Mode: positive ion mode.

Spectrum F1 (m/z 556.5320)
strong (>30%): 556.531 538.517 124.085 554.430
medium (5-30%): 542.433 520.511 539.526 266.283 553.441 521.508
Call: The ion is C34H70NO4+. A better scan would help confirm this. Retention 564 s.

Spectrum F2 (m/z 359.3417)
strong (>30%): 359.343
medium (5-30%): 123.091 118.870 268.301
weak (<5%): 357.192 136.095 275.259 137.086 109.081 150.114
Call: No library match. Formula: undetermined. Fragments with one fitting formula: 123.091 C7H11N2+. Retention 565 s.

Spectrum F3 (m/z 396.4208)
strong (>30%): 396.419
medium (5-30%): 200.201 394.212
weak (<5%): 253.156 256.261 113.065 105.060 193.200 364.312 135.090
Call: Best ion formula, uncertain: C26H54NO+. A better scan would help confirm this. Retention 565 s.

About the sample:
Source: Homo sapiens
Acquired on: maXis
Preparation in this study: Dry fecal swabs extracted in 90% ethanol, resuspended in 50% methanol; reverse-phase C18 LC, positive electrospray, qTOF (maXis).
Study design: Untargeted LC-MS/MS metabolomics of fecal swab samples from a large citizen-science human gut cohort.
Clinical group: unhealthy (not otherwise specified)
Material: feces
Extract: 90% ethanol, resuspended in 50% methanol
Project: AmericanGut3K dataset
Keywords: Fecal
